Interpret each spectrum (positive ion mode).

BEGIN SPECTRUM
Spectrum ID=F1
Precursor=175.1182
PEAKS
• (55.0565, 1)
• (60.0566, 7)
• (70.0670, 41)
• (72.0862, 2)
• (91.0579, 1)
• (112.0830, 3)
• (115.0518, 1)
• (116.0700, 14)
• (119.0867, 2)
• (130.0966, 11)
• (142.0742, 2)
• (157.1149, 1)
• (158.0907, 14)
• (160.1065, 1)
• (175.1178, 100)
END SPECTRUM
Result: Ion formula C6H15N4O2+; adduct and structure open. May be an in-source fragment. tR 0.5 min.

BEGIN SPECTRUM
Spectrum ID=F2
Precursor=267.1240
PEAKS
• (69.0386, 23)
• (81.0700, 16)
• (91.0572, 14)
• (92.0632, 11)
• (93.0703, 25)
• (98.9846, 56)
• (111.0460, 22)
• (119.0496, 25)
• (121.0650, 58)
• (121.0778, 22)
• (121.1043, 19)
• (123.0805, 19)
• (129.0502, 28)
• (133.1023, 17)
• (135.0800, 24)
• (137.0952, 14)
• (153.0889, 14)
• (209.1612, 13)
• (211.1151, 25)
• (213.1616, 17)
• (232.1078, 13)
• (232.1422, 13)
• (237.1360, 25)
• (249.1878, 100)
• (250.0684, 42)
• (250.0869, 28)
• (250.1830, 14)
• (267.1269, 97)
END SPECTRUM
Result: Low-mass fragments fit 93.0703 C7H9+, 81.0700 C6H9+. No confident formula. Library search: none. tR 0.5 min.

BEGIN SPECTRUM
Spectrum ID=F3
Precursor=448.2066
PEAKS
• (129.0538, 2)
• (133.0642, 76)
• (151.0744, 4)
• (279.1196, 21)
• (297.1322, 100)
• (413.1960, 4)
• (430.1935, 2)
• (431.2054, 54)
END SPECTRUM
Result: Ranked ion formulas (unconfirmed): C22H30N3O7+ (94% of fragment height). The first would be C22H29N3O7 as [M+H]+. Under C22H30N3O7+: main product ions: 297.1322 C15H21O6+, 279.1196 C10H19N2O7+, 151.0744 C9H11O2+, 133.0642 C9H9O+. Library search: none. tR 0.6 min.

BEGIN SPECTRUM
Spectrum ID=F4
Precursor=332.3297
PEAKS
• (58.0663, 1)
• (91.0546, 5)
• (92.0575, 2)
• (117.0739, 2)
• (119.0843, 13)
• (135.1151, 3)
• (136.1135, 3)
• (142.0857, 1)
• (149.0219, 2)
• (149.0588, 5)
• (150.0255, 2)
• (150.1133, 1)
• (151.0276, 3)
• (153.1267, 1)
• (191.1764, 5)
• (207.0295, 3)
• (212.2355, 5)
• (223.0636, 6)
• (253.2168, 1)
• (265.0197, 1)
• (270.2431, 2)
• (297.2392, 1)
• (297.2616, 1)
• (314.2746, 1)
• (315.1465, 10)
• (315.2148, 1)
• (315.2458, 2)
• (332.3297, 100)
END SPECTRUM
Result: Tentatively dodecyl-[(4-ethylphenyl)methyl]-dimethylazanium, CCCCCCCCCCCC[N+](C)(C)Cc1ccc(CC)cc1 or a related isomer (C23H42N, [M]+). tR 1.0 min.

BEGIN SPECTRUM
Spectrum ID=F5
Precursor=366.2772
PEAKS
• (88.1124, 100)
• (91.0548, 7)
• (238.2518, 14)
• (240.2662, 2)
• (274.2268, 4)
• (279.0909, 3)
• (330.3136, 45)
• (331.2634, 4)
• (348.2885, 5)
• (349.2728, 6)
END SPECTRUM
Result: Low-mass fragments fit 91.0548 C7H7+, 88.1124 C5H14N+. No confident formula. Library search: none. tR 1.0 min.

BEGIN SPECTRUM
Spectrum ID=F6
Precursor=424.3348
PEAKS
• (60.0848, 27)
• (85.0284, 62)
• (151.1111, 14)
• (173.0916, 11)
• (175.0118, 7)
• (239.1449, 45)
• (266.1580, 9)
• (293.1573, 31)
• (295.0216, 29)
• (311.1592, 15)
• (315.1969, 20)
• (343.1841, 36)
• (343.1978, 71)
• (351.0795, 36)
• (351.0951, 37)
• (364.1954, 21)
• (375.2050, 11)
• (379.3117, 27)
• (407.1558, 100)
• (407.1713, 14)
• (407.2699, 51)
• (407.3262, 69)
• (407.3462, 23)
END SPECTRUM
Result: Mass differences fit CH3NO to 379.3117. Low-mass fragments fit 173.0916 C7H13N2O3+, 85.0284 C4H5O2+. No confident formula. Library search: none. tR 1.2 min.

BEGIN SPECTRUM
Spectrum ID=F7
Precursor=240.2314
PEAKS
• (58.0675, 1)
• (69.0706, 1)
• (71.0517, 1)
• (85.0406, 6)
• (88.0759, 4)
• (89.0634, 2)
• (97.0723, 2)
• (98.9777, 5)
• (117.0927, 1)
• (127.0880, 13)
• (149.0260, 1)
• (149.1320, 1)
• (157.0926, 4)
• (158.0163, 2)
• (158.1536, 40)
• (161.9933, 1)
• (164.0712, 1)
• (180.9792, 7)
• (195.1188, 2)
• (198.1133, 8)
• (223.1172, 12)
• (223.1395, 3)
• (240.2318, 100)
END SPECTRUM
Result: Ion C15H30NO+, likely [M+H]+ of C15H29NO; structure open. tR 1.2 min.

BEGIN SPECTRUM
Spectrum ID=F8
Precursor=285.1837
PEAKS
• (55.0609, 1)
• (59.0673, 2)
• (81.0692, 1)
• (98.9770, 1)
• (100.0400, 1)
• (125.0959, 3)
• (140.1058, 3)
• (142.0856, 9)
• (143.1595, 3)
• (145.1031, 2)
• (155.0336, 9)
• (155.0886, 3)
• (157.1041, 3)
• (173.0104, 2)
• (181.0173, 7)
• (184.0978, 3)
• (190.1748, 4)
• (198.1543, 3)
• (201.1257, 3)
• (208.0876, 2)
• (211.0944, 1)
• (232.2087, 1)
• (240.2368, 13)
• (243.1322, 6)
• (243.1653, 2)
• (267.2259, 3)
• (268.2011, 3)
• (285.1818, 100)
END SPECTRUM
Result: Low-mass fragments fit 81.0692 C6H9+. No confident formula. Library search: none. tR 1.2 min.

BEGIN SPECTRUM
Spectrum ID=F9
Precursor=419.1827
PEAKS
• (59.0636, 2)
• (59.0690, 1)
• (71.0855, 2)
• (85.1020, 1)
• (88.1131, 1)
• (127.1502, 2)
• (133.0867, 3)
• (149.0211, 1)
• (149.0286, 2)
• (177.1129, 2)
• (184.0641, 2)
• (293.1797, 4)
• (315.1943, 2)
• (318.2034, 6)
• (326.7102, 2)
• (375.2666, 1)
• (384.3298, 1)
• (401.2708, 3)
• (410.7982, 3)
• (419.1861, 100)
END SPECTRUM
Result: Low-mass fragments fit 133.0867 C6H13O3+, 88.1131 C5H14N+, 85.1020 C6H13+, 71.0855 C5H11+. Possible markers: 133.0867 (polyethylene glycol unit). No confident formula. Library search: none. tR 1.3 min.

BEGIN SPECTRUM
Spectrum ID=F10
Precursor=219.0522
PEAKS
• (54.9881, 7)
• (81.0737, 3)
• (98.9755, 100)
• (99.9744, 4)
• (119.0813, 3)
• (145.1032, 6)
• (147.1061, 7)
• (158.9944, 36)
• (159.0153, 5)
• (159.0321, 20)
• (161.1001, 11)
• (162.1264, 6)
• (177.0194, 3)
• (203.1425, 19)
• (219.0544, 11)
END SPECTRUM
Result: Reads as metal adduct ion. Confidence 0.60. tR 1.6 min.

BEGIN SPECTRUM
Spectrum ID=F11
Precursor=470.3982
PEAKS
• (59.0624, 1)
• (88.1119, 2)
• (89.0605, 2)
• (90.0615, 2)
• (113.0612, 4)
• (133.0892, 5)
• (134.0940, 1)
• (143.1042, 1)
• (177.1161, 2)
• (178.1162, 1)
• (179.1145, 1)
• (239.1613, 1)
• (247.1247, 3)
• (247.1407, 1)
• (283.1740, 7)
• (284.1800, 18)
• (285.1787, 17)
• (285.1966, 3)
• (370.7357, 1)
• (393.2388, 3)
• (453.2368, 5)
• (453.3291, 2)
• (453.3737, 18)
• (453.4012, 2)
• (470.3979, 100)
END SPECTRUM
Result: Mass differences fit NH3 to 453.3737. Low-mass fragments fit 89.0605 C4H9O2+, 88.1119 C5H14N+. No confident formula. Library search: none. tR 1.8 min.

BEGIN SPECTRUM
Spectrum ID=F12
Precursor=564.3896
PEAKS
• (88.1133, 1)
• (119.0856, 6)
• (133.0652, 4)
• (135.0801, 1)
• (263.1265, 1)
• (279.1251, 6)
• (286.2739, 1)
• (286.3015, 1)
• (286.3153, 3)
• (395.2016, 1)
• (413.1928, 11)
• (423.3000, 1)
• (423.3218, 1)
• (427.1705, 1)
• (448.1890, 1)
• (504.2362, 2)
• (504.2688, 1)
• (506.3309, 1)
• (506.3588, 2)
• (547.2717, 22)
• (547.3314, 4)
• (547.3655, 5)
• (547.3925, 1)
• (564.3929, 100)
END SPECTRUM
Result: Mass differences fit NH3 to 547.3655. Low-mass fragments fit 119.0856 C9H11+. No confident formula. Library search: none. tR 1.9 min.

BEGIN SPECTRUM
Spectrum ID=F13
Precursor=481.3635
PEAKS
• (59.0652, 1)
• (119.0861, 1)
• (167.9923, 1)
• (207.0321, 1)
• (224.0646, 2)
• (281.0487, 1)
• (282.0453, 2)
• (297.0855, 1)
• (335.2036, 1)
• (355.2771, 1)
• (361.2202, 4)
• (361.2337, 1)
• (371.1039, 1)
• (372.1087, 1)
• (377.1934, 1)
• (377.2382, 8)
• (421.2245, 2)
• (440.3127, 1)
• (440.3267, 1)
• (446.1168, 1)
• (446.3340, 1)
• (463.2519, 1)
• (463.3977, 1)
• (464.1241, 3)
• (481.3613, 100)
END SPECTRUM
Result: Ion formula probably C30H50NaO3+. Another ion of the same compound would help confirm this. tR 2.3 min.

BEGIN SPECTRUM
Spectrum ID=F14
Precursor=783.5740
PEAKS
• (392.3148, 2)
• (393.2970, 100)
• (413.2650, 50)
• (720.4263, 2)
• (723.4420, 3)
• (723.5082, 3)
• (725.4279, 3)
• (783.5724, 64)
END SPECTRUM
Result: Ion C46H80NaO8+, likely [M+Na]+ of C46H80O8; structure open. Confidence 0.73. tR 2.4 min.
Assigned peaks: 783.5724: C46H80NaO8+ precursor | 413.2650: C24H38NaO4+
Ranked candidates for C46H80O8 [M+Na]+: 0.13 CC(CCC(=O)O)C1CCC2C3C(O)CC4CC(OC(=O)CCCCCCCCCCCCCCCCCCCCC(=O)O)CCC4(C)C3CC(O)C12C (in silico) | 0.87 none of these

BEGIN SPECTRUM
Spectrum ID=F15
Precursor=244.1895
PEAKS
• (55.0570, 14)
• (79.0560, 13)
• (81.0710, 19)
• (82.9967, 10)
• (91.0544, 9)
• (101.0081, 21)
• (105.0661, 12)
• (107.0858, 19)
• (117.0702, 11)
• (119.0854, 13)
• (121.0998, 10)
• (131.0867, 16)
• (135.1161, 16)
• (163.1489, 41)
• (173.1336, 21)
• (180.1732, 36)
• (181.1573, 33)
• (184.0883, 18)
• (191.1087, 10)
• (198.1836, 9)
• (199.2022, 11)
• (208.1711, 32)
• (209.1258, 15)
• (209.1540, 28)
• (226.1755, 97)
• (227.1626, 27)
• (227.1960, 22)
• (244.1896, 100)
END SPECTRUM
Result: Ion formula C13H26NO3+; adduct and structure open. This scan alone may not settle the call. tR 3.0 min.

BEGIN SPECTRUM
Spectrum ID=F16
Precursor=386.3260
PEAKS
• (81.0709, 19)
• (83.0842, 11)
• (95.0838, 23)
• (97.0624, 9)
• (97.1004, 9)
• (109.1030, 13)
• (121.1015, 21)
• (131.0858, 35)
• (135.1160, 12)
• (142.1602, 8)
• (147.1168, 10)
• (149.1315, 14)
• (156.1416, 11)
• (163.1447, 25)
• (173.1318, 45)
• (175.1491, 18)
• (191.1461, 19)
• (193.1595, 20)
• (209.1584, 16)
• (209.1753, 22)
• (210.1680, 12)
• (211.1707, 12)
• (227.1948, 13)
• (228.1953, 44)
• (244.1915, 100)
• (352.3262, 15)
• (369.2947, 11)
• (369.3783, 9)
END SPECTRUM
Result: Ion formula probably C22H44NO4+. This scan alone may not settle the call. Confidence 0.74. tR 3.0 min.
Assigned peaks: 244.1915: C13H26NO3+ | 228.1953: C13H26NO2+ | 193.1595: C13H21O+ | 175.1491: C13H19+ | 173.1318: C13H17+ | 149.1315: C11H17+ | 147.1168: C11H15+ | 135.1160: C10H15+ | 131.0858: C10H11+ | 121.1015: C9H13+ | 97.1004: C7H13+

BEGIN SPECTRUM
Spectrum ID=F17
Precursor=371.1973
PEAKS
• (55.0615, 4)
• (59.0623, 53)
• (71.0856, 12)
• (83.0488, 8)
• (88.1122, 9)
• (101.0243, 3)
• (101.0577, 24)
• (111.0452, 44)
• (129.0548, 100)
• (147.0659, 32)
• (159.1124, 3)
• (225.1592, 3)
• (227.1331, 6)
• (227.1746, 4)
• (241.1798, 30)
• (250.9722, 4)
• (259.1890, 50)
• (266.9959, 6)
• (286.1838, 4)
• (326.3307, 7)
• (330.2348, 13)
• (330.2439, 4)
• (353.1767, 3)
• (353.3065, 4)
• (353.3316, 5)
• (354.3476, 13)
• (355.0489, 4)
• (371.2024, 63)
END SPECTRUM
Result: Low-mass fragments fit 88.1122 C5H14N+, 71.0856 C5H11+. No confident formula. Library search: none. tR 3.1 min.

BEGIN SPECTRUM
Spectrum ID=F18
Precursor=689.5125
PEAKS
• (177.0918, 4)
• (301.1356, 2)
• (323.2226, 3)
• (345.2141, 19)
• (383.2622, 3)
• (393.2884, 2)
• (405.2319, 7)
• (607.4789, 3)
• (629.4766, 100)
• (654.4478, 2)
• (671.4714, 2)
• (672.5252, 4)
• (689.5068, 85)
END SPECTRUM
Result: Ranked ion formulas (unconfirmed): C37H73N2O7S+ (82% of fragment height). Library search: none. tR 3.2 min.

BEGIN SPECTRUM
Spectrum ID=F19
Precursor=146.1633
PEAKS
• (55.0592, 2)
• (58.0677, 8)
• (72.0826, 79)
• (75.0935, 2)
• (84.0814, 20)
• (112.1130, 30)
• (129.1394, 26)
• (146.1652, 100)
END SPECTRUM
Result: No confident formula. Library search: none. tR 3.2 min.

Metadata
Method: positive mode QTOF lipidomics
Run type: pooled QC
Dataset: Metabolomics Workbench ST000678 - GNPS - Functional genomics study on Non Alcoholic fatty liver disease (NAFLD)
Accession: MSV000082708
